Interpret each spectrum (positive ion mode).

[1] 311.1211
123.044,999 C7H7O2+
136.076,950 C8H10NO+
119.049,779 C8H7O+
91.056,513
147.045,398 C9H7O2+
165.054,343 C9H9O3+
95.048,332
84.047,167
137.078,147
202.085,143
110.074,140
84.082,110
121.065,98 C8H9O+
139.051,86 C6H7N2O2+
129.100,83
124.051,80
184.072,75
77.040,72
124.085,70
148.046,70
96.051,64
109.069,59
148.086,56
183.089,56
85.048,54
248.097,53
120.054,53
86.095,52
Assignment: Tentatively Glutamyltyrosine, NC(CCC(=O)NC(Cc1ccc(O)cc1)C(=O)O)C(=O)O or a related isomer (C14H18N2O6, [M+H]+). This scan alone may not settle the call. Estimated probability 0.55. Elutes at 1.5 min.
Structure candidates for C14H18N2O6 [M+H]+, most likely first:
  Glutamyltyrosine, NC(CCC(=O)NC(Cc1ccc(O)cc1)C(=O)O)C(=O)O 30%
  tyrosylglutamic acid, NC(Cc1ccc(O)cc1)C(=O)NC(CCC(=O)O)C(=O)O 11%
  alpha-Glutamyl-Tyrosine, NC(CCC(=O)O)C(=O)NC(Cc1ccc(O)cc1)C(=O)O 6%
  not listed 53%

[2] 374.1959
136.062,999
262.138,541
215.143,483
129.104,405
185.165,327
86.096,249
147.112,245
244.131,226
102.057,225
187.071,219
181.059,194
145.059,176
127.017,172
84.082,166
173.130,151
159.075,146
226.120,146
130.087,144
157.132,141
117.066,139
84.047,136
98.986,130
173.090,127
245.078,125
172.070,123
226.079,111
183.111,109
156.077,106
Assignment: By mass alone: 147.112 C6H15N2O2+, 117.066 C4H9N2O2+, 86.096 C5H12N+. Possible markers: 86.096 (leucine or isoleucine immonium). Elutes at 1.8 min.

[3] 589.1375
112.051,999 C4H6N3O+
97.028,369 C5H5O2+
152.058,152
244.094,117
215.135,114
181.049,81
226.081,81
309.034,71
240.099,65
183.073,62
84.080,53
160.118,51 C5H14N5O+
181.110,51
155.080,49
102.063,47
253.096,45
110.068,41
167.091,41
368.189,40
270.103,40
113.055,39
101.073,38
438.078,38
227.103,36
228.131,36
245.126,35
203.138,35
112.077,34
Assignment: Tentatively Nc1ccn(C2OC(COP(=O)(O)OC3C(CO)OC(n4cnc5c(=O)[nH]c(N)nc54)C3O)C(O)C2O)c(=O)n1 or a related isomer (C19H25N8O12P, [M+H]+). Estimated probability 0.50. Elutes at 1.7 min.
Structure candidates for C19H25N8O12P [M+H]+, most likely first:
  Nc1ccn(C2OC(COP(=O)(O)OC3C(CO)OC(n4cnc5c(=O)[nH]c(N)nc54)C3O)C(O)C2O)c(=O)n1 35%
  Nc1ccn(C2OC(CO)C(OP(=O)(O)OCC3OC(n4cnc5c(=O)[nH]c(N)nc54)C(O)C3O)C2O)c(=O)n1 14%
  Nc1ccn(C2OC(COP(=O)(O)OC3C(O)C(CO)OC3n3cnc4c(=O)[nH]c(N)nc43)C(O)C2O)c(=O)n1 7%
  Nc1ccn(C2OC(COP(=O)(O)OCC3OC(n4cnc5c(=O)[nH]c(N)nc54)C(O)C3O)C(O)C2O)c(=O)n1 5%
  N=c1ccn(C2OC(CO)C(O)C2OP(=O)(O)OCC2OC(n3cnc4c(O)nc(=N)[nH]c43)C(O)C2O)c(O)n1 4%
  not listed 35%

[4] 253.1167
120.081,999 C8H10N+
103.056,212
84.048,136
84.082,86 C5H10N+
121.082,84
91.055,56 C7H7+
119.072,53
110.069,45
143.075,45
118.066,44 C8H8N+
93.043,43
98.061,33
146.059,32
210.052,32
86.096,30
130.083,30
136.079,30
140.036,29
241.101,29
130.066,29
107.052,28
194.959,28
240.155,26
135.026,26
93.069,25
110.100,25
191.063,25
139.997,24
Assignment: Likely H-Phe-Ser-OH, NC(Cc1ccccc1)C(=O)NC(CO)C(=O)O or a close isomer (C12H16N2O4, [M+H]+). Likely class: Carboxylic acids and derivatives. Estimated probability 0.70. Elutes at 1.7 min.
Structure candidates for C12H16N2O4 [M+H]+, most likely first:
  H-Phe-Ser-OH, NC(Cc1ccccc1)C(=O)NC(CO)C(=O)O 70%
  not listed 30%

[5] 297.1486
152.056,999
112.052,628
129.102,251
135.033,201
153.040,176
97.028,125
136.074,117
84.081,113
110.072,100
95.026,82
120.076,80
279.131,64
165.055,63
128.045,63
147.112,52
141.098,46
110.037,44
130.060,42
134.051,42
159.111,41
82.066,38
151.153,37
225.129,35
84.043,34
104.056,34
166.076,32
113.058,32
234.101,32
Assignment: By mass alone: 97.028 C5H5O2+, 84.081 C5H10N+. Elutes at 1.8 min.

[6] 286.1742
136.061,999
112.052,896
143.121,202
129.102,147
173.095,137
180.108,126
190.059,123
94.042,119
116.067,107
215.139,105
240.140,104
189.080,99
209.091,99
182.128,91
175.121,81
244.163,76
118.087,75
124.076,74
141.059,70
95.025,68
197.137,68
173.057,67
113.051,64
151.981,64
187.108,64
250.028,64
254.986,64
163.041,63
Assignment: By mass alone: 124.076 C7H10NO+. Elutes at 1.6 min.

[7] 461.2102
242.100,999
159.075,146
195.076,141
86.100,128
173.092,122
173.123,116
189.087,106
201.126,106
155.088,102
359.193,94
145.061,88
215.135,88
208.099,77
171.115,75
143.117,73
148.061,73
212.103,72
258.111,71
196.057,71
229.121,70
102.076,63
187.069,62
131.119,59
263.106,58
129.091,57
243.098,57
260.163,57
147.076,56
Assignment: By mass alone: 145.061 C5H9N2O3+. Tentative formulas, best first: C19H30N6NaO6+, score 0.27. Elutes at 1.5 min.

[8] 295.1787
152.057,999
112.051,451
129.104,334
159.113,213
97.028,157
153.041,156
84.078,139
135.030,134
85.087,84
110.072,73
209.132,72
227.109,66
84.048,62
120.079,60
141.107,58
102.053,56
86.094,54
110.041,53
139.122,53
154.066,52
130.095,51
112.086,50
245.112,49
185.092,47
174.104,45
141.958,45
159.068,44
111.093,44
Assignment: Tentative composition C19H23N2O+. Much of the strong signal is not assigned to this ion. Elutes at 1.7 min.

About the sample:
Organism: Mus musculus
Acquired on: maXis 4G
Study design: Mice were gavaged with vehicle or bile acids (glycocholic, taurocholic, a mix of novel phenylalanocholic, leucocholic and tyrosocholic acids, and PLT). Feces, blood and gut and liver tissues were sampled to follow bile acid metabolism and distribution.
This injection: material: duodenum; treatment: vehicle; extract: methanol-water (7:3)
Data set: Bile acids gavage experiment
MassIVE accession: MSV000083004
